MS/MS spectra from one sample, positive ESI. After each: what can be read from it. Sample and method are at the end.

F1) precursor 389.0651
105.0337 (53) [C7H5O+]  315.0648 (11) [C20H11O4+ (loss of C2H2O3)]  319.0596 (22) [C19H11O5+ (loss of C3H2O2)]  333.0747 (17)  343.0589 (15)  347.0548 (27) [C20H11O6+ (loss of C2H2O)]  361.0701 (100) [C21H13O6+ (loss of CO)]  389.0641 (21) [C22H13O7+ precursor]
Annotation: Tentative composition C22H13O7+. Possibly formed in the source. Confidence 0.81. Elutes at 3.7 min.

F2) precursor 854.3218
67.0547 (4)  69.0340 (3)  71.0497 (5) [C4H7O+]  72.0814 (5) [C4H10N+]  73.0528 (6)  83.0496 (5) [C5H7O+]  84.0813 (13) [C5H10N+]  88.0761 (54) [C4H10NO+]  95.0495 (8) [C6H7O+]  97.0651 (48) [C6H9O+]  100.0760 (11) [C5H10NO+]  109.0651 (5) [C7H9O+]  111.0442 (12) [C6H7O2+]  114.0915 (10) [C6H12NO+]  132.1019 (99) [C6H14NO2+]  158.1175 (43) [C8H16NO2+]  176.1279 (9) [C8H18NO3+]  223.0962 (5) [C12H15O4+]  322.0465 (3)  333.0739 (4)  337.0710 (5) [C19H13O6+]  343.0610 (4)  347.0548 (9) [C20H11O6+]  361.0701 (65) [C21H13O6+]  389.0650 (100) [C22H13O7+]  614.2230 (9) [C31H36NO12+]
Annotation: Tentatively 1-Hydroxysulfurmycin B, COC(=O)C1c2cc3c(c(O)c2C(OC2CC(N(C)C)C(OC4CC5OC6CC(=O)C(C)OC6OC5C(C)O4)C(C)O2)CC1(O)CC(C)=O)C(=O)c1c(O)ccc(O)c1C3=O or a related isomer (C43H51NO17, [M+H]+). Class: Anthracyclines. Confidence 0.52. Elutes at 3.8 min.
Candidates for C43H51NO17 [M+H]+, with the chance of each: 1-Hydroxysulfurmycin B, COC(=O)C1c2cc3c(c(O)c2C(OC2CC(N(C)C)C(OC4CC5OC6CC(=O)C(C)OC6OC5C(C)O4)C(C)O2)CC1(O)CC(C)=O)C(=O)c1c(O)ccc(O)c1C3=O: 24%; COC(=O)C1c2c(O)c3c(c(O)c2C(OC2CC(N(C)C)C(OC4CC5OC6CC(=O)C(C)OC6OC5C(C)O4)C(C)O2)CC1(O)CC(C)=O)C(=O)c1c(O)cccc1C3=O: 8%; COC(=O)C1c2cc3c(c(O)c2C(OC2CC(N(C)C)C(OC4CC5OC6OC(C)C(=O)CC6OC5C(C)O4)C(C)O2)CC1(O)CC(C)=O)C(=O)c1c(O)ccc(O)c1C3=O: 5%; not listed: 63%

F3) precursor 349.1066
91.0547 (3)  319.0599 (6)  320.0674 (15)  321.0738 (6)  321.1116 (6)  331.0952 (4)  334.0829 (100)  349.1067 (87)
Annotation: Ion formula C21H17O5+; adduct and structure open. Possibly formed in the source. Elutes at 3.9 min.

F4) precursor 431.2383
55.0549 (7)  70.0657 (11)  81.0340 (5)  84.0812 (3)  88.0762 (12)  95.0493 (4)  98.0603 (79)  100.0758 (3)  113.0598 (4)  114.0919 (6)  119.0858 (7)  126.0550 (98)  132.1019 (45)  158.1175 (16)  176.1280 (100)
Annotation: Ranked ion formulas (unconfirmed): C20H35N2O8+ (85% of fragment height). Under C20H35N2O8+: fragments: 176.1280 C8H18NO3+, 158.1175 C8H16NO2+, 132.1019 C6H14NO2+, 126.0550 C6H8NO2+, 119.0858 C9H11+, 114.0919 C6H12NO+, 98.0603 C5H8NO+, 95.0493 C6H7O+, 88.0762 C4H10NO+, 81.0340 C5H5O+, 70.0657 C4H8N+, 55.0549 C4H7+. Elutes at 3.8 min.

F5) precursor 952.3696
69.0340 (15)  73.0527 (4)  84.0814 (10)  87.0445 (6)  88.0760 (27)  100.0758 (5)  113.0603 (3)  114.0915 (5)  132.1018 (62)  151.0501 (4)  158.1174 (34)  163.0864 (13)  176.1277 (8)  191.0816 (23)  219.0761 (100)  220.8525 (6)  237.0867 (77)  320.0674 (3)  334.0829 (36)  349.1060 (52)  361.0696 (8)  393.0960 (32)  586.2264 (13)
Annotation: Small ions: 163.0864 C9H11N2O+, 158.1174 C8H16NO2+, 132.1018 C6H14NO2+, 88.0760 C4H10NO+, 87.0445 C4H7O2+, 69.0340 C4H5O+. Elutes at 3.9 min.

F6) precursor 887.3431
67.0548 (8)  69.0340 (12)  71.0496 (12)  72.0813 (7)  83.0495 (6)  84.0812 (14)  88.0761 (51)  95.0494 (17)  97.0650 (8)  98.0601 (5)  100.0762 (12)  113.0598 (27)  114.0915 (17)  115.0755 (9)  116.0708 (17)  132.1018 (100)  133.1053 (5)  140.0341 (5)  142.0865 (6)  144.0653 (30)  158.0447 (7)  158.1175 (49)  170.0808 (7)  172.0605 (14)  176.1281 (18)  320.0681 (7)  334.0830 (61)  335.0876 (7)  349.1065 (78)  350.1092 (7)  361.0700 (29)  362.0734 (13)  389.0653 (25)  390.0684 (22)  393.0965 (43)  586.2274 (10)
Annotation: Small ions: 172.0605 C7H10NO4+, 158.1175 C8H16NO2+, 158.0447 C6H8NO4+, 144.0653 C6H10NO3+, 142.0865 C7H12NO2+, 132.1018 C6H14NO2+, 116.0708 C5H10NO2+, 115.0755 C6H11O2+, 114.0915 C6H12NO+, 113.0598 C6H9O2+, 100.0762 C5H10NO+, 98.0601 C5H8NO+, 97.0650 C6H9O+, 95.0494 C6H7O+, 88.0761 C4H10NO+, 84.0812 C5H10N+, 83.0495 C5H7O+, 72.0813 C4H10N+, 71.0496 C4H7O+, 69.0340 C4H5O+. Elutes at 3.6 min.

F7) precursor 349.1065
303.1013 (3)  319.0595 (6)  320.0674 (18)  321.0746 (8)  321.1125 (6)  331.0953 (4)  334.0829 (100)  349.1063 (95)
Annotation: Ion formula C21H17O5+; adduct and structure open. Possibly formed in the source. Elutes at 3.6 min.

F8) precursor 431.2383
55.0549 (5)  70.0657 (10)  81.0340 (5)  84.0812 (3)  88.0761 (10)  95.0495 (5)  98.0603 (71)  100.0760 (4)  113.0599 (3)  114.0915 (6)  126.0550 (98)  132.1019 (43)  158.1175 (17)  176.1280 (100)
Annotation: Ranked ion formulas (unconfirmed): C20H35N2O8+ (92% of fragment height). Under C20H35N2O8+: fragments: 176.1280 C8H18NO3+, 158.1175 C8H16NO2+, 132.1019 C6H14NO2+, 126.0550 C6H8NO2+, 114.0915 C6H12NO+, 98.0603 C5H8NO+, 95.0495 C6H7O+, 88.0761 C4H10NO+, 81.0340 C5H5O+, 70.0657 C4H8N+, 55.0549 C4H7+. Elutes at 3.7 min.

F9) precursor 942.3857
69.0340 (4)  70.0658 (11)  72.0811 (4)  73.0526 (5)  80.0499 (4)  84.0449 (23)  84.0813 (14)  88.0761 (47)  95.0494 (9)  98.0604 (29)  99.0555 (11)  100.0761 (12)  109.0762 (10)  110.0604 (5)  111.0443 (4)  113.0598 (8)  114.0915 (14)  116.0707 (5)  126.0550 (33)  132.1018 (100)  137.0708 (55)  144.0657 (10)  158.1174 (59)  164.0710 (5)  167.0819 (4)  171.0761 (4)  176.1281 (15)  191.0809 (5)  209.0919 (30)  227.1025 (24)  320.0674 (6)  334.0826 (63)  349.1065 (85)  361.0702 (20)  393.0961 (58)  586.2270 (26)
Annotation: Small ions: 158.1174 C8H16NO2+, 144.0657 C6H10NO3+, 137.0708 C7H9N2O+, 132.1018 C6H14NO2+, 126.0550 C6H8NO2+, 114.0915 C6H12NO+, 113.0598 C6H9O2+, 110.0604 C6H8NO+, 109.0762 C6H9N2+, 100.0761 C5H10NO+, 99.0555 C4H7N2O+, 98.0604 C5H8NO+, 95.0494 C6H7O+, 88.0761 C4H10NO+, 84.0813 C5H10N+, 84.0449 C4H6NO+. Possible markers: 84.0449 (glutamate or glutamine fragment). Elutes at 3.6 min.

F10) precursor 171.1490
55.0548 (13) [C4H7+]  69.0703 (7) [C5H9+]  72.0449 (89) [C3H6NO+ (loss of C6H13N)]  83.0860 (23) [C6H11+ (loss of C3H8N2O)]  89.0713 (100) [C3H9N2O+ (loss of C6H10)]  171.1491 (86) [C9H19N2O+ precursor]
Annotation: Likely formula C9H18N2O ([M+H]+, ion C9H19N2O+). Confidence 0.90. Elutes at 3.9 min.
Candidates for C9H18N2O [M+H]+, with the chance of each: 3-Cyclohexyl-1,1-dimethylurea, CN(C)C(=O)NC1CCCCC1: 28%; not listed: 72%

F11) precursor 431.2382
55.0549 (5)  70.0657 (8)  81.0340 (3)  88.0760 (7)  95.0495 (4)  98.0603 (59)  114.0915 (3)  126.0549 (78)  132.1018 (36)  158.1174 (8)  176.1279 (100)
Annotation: Ranked ion formulas (unconfirmed): C20H35N2O8+ (90% of fragment height). Under C20H35N2O8+: fragment formulas: 176.1279 C8H18NO3+, 158.1174 C8H16NO2+, 132.1018 C6H14NO2+, 126.0549 C6H8NO2+, 98.0603 C5H8NO+, 95.0495 C6H7O+, 88.0760 C4H10NO+, 70.0657 C4H8N+, 55.0549 C4H7+. Elutes at 3.6 min.

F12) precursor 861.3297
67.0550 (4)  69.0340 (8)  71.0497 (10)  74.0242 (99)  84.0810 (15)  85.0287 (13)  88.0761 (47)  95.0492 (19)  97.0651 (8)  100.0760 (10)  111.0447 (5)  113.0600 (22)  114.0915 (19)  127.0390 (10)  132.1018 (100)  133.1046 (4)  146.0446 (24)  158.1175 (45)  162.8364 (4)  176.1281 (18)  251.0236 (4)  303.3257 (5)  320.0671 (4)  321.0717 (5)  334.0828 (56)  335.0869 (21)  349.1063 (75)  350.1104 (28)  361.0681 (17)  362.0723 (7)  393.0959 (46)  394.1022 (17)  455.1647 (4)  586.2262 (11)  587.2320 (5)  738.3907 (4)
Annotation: Small ions: 158.1175 C8H16NO2+, 146.0446 C5H8NO4+, 132.1018 C6H14NO2+, 127.0390 C6H7O3+, 114.0915 C6H12NO+, 113.0600 C6H9O2+, 100.0760 C5H10NO+, 97.0651 C6H9O+, 95.0492 C6H7O+, 88.0761 C4H10NO+, 85.0287 C4H5O2+, 84.0810 C5H10N+, 74.0242 C2H4NO2+, 69.0340 C4H5O+. Possible markers: 84.0810 (lysine or pipecolate immonium). Elutes at 3.6 min.

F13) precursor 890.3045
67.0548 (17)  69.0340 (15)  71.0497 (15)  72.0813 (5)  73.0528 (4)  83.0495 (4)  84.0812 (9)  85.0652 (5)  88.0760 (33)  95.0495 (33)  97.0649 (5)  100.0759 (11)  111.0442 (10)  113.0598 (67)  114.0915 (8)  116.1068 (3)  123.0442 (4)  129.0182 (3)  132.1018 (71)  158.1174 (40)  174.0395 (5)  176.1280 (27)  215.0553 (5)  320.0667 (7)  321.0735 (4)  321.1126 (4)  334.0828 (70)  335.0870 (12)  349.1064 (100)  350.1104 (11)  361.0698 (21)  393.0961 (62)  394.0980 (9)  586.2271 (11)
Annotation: Small ions: 158.1174 C8H16NO2+, 132.1018 C6H14NO2+, 114.0915 C6H12NO+, 113.0598 C6H9O2+, 111.0442 C6H7O2+, 100.0759 C5H10NO+, 97.0649 C6H9O+, 95.0495 C6H7O+, 88.0760 C4H10NO+, 84.0812 C5H10N+, 69.0340 C4H5O+. Elutes at 3.9 min.

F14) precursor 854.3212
65.0391 (7) [C5H5+]  67.0548 (24) [C5H7+]  72.0812 (3)  73.0527 (5)  83.0496 (32) [C5H7O+]  84.0813 (13) [C5H10N+]  88.0762 (42) [C4H10NO+]  95.0492 (5) [C6H7O+]  97.0651 (5) [C6H9O+]  100.0760 (11) [C5H10NO+]  111.0442 (69) [C6H7O2+]  114.0915 (11) [C6H12NO+]  116.1072 (4) [C6H14NO+]  132.1019 (86) [C6H14NO2+]  158.1175 (42) [C8H16NO2+]  176.1272 (9)  222.2741 (4)  334.0832 (3)  337.0688 (4)  343.0567 (3)  347.0566 (10)  361.0701 (58) [C21H13O6+]  389.0649 (100) [C22H13O7+]  614.2186 (8)
Annotation: Tentatively 1-Hydroxysulfurmycin B, COC(=O)C1c2cc3c(c(O)c2C(OC2CC(N(C)C)C(OC4CC5OC6CC(=O)C(C)OC6OC5C(C)O4)C(C)O2)CC1(O)CC(C)=O)C(=O)c1c(O)ccc(O)c1C3=O or a related isomer (C43H51NO17, [M+H]+). Class: Anthracyclines. Confidence 0.52. Elutes at 3.6 min.
Candidates for C43H51NO17 [M+H]+, with the chance of each: 1-Hydroxysulfurmycin B, COC(=O)C1c2cc3c(c(O)c2C(OC2CC(N(C)C)C(OC4CC5OC6CC(=O)C(C)OC6OC5C(C)O4)C(C)O2)CC1(O)CC(C)=O)C(=O)c1c(O)ccc(O)c1C3=O: 24%; COC(=O)C1c2c(O)c3c(c(O)c2C(OC2CC(N(C)C)C(OC4CC5OC6CC(=O)C(C)OC6OC5C(C)O4)C(C)O2)CC1(O)CC(C)=O)C(=O)c1c(O)cccc1C3=O: 8%; COC(=O)C1c2cc3c(c(O)c2C(OC2CC(N(C)C)C(OC4CC5OC6OC(C)C(=O)CC6OC5C(C)O4)C(C)O2)CC1(O)CC(C)=O)C(=O)c1c(O)ccc(O)c1C3=O: 5%; not listed: 63%

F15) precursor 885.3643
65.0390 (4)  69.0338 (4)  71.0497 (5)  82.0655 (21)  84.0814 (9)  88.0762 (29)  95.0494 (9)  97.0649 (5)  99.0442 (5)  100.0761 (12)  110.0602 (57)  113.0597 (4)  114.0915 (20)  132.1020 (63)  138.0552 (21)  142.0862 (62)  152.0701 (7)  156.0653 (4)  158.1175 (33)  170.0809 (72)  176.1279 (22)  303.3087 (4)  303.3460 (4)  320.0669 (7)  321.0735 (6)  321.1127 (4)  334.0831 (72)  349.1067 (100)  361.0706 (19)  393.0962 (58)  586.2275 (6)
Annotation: Small ions: 170.0809 C8H12NO3+, 158.1175 C8H16NO2+, 142.0862 C7H12NO2+, 138.0552 C7H8NO2+, 132.1020 C6H14NO2+, 114.0915 C6H12NO+, 110.0602 C6H8NO+, 100.0761 C5H10NO+, 97.0649 C6H9O+, 95.0494 C6H7O+, 88.0762 C4H10NO+, 84.0814 C5H10N+, 82.0655 C5H8N+. Elutes at 3.8 min.

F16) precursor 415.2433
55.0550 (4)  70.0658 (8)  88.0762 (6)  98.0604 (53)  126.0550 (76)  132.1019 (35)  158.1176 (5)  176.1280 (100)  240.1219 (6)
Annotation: Ranked ion formulas (unconfirmed): C20H35N2O7+ (83% of fragment height). Under C20H35N2O7+: main product ions: 176.1280 C8H18NO3+, 158.1176 C8H16NO2+, 132.1019 C6H14NO2+, 126.0550 C6H8NO2+, 98.0604 C5H8NO+, 88.0762 C4H10NO+, 70.0658 C4H8N+, 55.0550 C4H7+. Elutes at 3.8 min.

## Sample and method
Sample origin: Streptomyces sp.
Acquired on: Q Exactive HF
Study: Tuebingen Natural Product discover Class
Repository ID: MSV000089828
